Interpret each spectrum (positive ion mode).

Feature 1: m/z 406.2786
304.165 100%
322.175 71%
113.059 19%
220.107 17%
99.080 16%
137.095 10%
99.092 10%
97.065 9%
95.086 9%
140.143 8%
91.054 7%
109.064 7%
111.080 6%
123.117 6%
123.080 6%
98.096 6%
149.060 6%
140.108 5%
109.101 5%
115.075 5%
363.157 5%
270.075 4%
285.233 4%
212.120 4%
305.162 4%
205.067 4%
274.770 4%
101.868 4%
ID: Small ions: 140.143 C9H18N+, 140.108 C8H14NO+, 123.117 C9H15+, 109.101 C8H13+, 99.092 C5H11N2+, 98.096 C6H12N+, 95.086 C7H11+, 91.054 C7H7+. Formula: undetermined. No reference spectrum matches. RT 6.1 min.

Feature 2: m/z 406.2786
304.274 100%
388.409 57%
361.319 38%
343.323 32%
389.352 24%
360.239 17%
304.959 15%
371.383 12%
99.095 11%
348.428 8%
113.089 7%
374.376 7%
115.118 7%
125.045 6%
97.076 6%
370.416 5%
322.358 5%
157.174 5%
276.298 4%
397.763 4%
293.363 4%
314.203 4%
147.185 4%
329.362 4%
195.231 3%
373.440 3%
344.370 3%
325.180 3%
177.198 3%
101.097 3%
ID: Mass differences fit C2H6O to 360.239. Small ions: 97.076 C5H9N2+. Formula: undetermined. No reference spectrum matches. RT 6.1 min.

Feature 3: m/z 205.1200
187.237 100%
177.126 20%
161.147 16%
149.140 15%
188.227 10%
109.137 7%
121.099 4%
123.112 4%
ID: Tentative composition C13H17O2+. A better scan would help confirm this. Some main peaks are unassigned, so the spectrum may be mixed. RT 6.1 min.

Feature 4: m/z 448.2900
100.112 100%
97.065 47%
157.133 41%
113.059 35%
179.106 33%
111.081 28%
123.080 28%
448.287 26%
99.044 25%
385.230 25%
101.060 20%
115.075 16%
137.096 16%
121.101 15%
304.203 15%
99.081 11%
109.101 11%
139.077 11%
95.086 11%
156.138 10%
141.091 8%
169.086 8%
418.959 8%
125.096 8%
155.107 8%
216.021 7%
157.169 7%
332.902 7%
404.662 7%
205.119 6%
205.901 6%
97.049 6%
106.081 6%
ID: Tentative composition C22H42NO8+. RT 6.1 min.
Annotated peaks: m/z 95.086 C7H11+; m/z 97.065 C6H9O+; m/z 99.044 C5H7O2+; m/z 99.081 C6H11O+; m/z 100.112 C6H14N+; m/z 101.060 C5H9O2+; m/z 109.101 C8H13+; m/z 111.081 C7H11O+; m/z 113.059 C6H9O2+; m/z 115.075 C6H11O2+; m/z 121.101 C9H13+; m/z 123.080 C8H11O+; m/z 125.096 C8H13O+; m/z 137.096 C9H13O+; m/z 141.091 C8H13O2+; m/z 155.107 C9H15O2+; m/z 156.138 C9H18NO+; m/z 169.086 C9H13O3+; m/z 179.106 C11H15O2+; m/z 304.203 C19H28O3+•; m/z 448.287 C22H42NO8+ precursor

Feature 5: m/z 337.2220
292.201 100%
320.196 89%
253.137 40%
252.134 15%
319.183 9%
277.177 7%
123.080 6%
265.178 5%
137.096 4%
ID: Mass differences fit NH3 to 320.196, CH3NO to 292.201. Formula: undetermined. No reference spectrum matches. RT 6.1 min.

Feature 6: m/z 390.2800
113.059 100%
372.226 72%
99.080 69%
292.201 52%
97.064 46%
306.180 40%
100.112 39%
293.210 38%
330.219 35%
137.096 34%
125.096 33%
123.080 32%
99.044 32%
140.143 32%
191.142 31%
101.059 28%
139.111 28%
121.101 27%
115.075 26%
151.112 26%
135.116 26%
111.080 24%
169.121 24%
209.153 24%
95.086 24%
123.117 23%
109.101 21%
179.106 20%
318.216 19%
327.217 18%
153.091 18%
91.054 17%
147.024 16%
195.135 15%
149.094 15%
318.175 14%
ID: Small ions: 151.112 C10H15O+, 140.143 C9H18N+, 135.116 C10H15+, 123.117 C9H15+, 121.101 C9H13+, 109.101 C8H13+, 100.112 C6H14N+, 95.086 C7H11+, 91.054 C7H7+. Formula: undetermined. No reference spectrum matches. RT 6.1 min.

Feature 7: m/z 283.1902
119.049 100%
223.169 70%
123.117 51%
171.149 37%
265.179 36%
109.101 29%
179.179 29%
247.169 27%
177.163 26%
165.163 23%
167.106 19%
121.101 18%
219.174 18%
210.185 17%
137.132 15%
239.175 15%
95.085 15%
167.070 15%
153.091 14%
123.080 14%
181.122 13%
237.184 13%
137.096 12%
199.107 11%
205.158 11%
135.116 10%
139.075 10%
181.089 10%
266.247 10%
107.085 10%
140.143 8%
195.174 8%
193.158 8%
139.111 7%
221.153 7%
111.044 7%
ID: Likely formula C16H26O4 ([M+H]+, ion C16H27O4+). RT 6.1 min.
Annotated peaks: m/z 95.085 C7H11+; m/z 107.085 C8H11+; m/z 109.101 C8H13+; m/z 111.044 C6H7O2+; m/z 119.049 C8H7O+; m/z 121.101 C9H13+; m/z 123.080 C8H11O+; m/z 123.117 C9H15+; m/z 135.116 C10H15+; m/z 137.096 C9H13O+; m/z 137.132 C10H17+; m/z 139.075 C8H11O2+; m/z 139.111 C9H15O+; m/z 153.091 C9H13O2+; m/z 165.163 C12H21+; m/z 167.070 C9H11O3+; m/z 167.106 C10H15O2+; m/z 177.163 C13H21+; m/z 179.179 C13H23+; m/z 181.122 C11H17O2+; m/z 193.158 C13H21O+ (loss of C3H6O3); m/z 195.174 C13H23O+ (loss of C3H4O3); m/z 205.158 C14H21O+ (loss of C2H6O3); m/z 219.174 C15H23O+ (loss of CH2O2 + H2O); m/z 221.153 C14H21O2+ (loss of C2H6O2); m/z 223.169 C14H23O2+ (loss of C2H4O2); m/z 237.184 C15H25O2+ (loss of CH2O2); m/z 247.169 C16H23O2+ (loss of 2 H2O); m/z 265.179 C16H25O3+ (loss of H2O)

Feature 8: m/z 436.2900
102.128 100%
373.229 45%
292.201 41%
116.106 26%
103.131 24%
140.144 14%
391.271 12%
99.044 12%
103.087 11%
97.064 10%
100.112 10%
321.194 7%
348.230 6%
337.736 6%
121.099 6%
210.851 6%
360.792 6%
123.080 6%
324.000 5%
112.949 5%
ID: Mass differences fit CH3NO to 391.271. Small ions: 140.144 C9H18N+, 103.087 C4H11N2O+, 102.128 C6H16N+, 100.112 C6H14N+. Formula: undetermined. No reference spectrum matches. RT 6.2 min.

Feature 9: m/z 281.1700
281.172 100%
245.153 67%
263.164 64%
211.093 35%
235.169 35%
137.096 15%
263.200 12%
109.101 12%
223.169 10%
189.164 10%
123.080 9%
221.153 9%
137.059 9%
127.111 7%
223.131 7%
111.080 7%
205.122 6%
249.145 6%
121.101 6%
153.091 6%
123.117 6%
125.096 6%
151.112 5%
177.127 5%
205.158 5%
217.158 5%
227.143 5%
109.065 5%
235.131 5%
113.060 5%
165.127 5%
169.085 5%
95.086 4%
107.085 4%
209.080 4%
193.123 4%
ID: Small ions: 123.117 C9H15+, 109.101 C8H13+, 95.086 C7H11+. Formula: undetermined. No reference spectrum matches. RT 6.2 min.

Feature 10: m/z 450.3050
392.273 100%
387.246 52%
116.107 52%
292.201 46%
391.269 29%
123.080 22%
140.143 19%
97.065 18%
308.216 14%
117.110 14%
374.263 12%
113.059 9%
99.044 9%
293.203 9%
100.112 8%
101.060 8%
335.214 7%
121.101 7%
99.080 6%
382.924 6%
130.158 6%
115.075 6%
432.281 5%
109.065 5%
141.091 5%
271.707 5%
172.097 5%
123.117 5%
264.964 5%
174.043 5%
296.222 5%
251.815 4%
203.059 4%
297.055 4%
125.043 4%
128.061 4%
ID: Small ions: 140.143 C9H18N+, 130.158 C8H20N+, 121.101 C9H13+, 100.112 C6H14N+. Formula: undetermined. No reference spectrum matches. RT 6.2 min.

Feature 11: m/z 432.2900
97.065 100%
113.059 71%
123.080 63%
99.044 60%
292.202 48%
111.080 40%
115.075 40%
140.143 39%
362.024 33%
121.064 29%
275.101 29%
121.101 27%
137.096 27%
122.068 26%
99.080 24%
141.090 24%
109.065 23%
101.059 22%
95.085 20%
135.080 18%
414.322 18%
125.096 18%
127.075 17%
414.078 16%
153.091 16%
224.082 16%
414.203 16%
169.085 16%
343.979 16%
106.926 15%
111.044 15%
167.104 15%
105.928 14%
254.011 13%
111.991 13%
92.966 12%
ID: Small ions: 140.143 C9H18N+, 121.101 C9H13+, 111.044 C6H7O2+, 109.065 C7H9O+, 95.085 C7H11+. Formula: undetermined. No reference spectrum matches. RT 6.2 min.

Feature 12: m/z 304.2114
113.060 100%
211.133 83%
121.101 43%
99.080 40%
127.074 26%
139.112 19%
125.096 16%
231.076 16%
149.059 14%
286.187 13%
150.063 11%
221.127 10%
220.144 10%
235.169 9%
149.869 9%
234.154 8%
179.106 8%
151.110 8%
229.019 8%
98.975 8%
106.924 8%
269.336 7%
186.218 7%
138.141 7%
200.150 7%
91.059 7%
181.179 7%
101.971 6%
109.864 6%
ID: Candidate ion formulas, none certain: C15H30NO5+ 0.61. Under C15H30NO5+: main product ions: 211.133 C12H19O3+, 149.059 C9H9O2+, 139.112 C9H15O+, 127.074 C7H11O2+, 125.096 C8H13O+, 121.101 C9H13+, 113.060 C6H9O2+, 99.080 C6H11O+. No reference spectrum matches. RT 6.3 min.

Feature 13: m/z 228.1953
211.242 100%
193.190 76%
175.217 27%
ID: Tentative composition C13H26NO2+. Some main peaks are unassigned, so the spectrum may be mixed. RT 6.4 min.

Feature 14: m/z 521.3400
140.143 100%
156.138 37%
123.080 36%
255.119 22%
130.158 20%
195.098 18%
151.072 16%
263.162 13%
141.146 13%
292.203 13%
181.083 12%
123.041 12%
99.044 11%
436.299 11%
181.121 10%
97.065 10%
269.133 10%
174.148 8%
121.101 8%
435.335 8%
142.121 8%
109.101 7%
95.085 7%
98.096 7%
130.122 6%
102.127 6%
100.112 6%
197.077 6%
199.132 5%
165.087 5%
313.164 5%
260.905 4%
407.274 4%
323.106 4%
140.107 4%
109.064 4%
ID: Small ions: 140.143 C9H18N+, 130.158 C8H20N+, 121.101 C9H13+, 109.101 C8H13+, 102.127 C6H16N+, 100.112 C6H14N+, 98.096 C6H12N+, 95.085 C7H11+. Formula: undetermined. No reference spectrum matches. RT 6.4 min.

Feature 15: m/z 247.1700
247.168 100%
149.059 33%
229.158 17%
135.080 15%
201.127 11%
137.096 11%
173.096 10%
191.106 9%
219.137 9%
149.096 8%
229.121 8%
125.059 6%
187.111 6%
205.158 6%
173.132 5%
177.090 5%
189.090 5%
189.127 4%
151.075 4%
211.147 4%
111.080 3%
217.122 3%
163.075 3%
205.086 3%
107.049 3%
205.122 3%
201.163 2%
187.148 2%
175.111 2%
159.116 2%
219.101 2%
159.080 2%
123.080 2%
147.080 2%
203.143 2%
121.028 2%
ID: Likely formula C16H22O2 ([M+H]+, ion C16H23O2+). RT 6.5 min.
Annotated peaks: m/z 107.049 C7H7O+; m/z 111.080 C7H11O+; m/z 121.028 C7H5O2+; m/z 123.080 C8H11O+; m/z 125.059 C7H9O2+; m/z 135.080 C9H11O+; m/z 137.096 C9H13O+; m/z 147.080 C10H11O+; m/z 149.059 C9H9O2+ (loss of C7H14); m/z 149.096 C10H13O+ (loss of C6H10O); m/z 151.075 C9H11O2+ (loss of C7H12); m/z 159.080 C11H11O+ (loss of C5H12O); m/z 159.116 C12H15+ (loss of C4H8O2); m/z 163.075 C10H11O2+ (loss of C6H12); m/z 173.096 C12H13O+ (loss of C4H10O); m/z 173.132 C13H17+ (loss of C3H6O2); m/z 175.111 C12H15O+ (loss of C4H8O); m/z 177.090 C11H13O2+ (loss of C5H10); m/z 187.111 C13H15O+ (loss of C3H8O); m/z 187.148 C14H19+ (loss of C2H4O2); m/z 189.090 C12H13O2+ (loss of C4H10); m/z 189.127 C13H17O+ (loss of C3H6O); m/z 191.106 C12H15O2+ (loss of C4H8); m/z 201.127 C14H17O+ (loss of C2H6O); m/z 201.163 C15H21+ (loss of CH2O2); m/z 203.143 C14H19O+ (loss of C2H4O); m/z 205.122 C13H17O2+ (loss of C3H6); m/z 205.158 C14H21O+ (loss of C2H2O); m/z 211.147 C16H19+ (loss of 2 H2O); m/z 217.122 C14H17O2+ (loss of C2H6); m/z 219.137 C14H19O2+ (loss of C2H4); m/z 229.158 C16H21O+ (loss of H2O); m/z 247.168 C16H23O2+ precursor

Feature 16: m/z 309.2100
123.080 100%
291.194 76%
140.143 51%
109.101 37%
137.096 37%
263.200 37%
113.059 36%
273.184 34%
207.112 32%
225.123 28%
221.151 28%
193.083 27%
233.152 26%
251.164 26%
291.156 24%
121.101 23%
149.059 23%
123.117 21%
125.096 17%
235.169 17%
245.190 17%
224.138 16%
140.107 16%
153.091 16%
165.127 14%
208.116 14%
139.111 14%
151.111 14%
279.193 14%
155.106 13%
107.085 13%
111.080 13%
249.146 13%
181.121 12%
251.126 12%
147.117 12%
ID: Small ions: 147.117 C11H15+, 140.143 C9H18N+, 123.117 C9H15+, 121.101 C9H13+, 109.101 C8H13+, 107.085 C8H11+. Formula: undetermined. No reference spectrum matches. RT 6.5 min.

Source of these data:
Source: Homo sapiens
Instrument: LTQ Orbitrap Velos
Treatment: mock infection
Time: 0 h
Material: primary human airway epithelial cells
Method: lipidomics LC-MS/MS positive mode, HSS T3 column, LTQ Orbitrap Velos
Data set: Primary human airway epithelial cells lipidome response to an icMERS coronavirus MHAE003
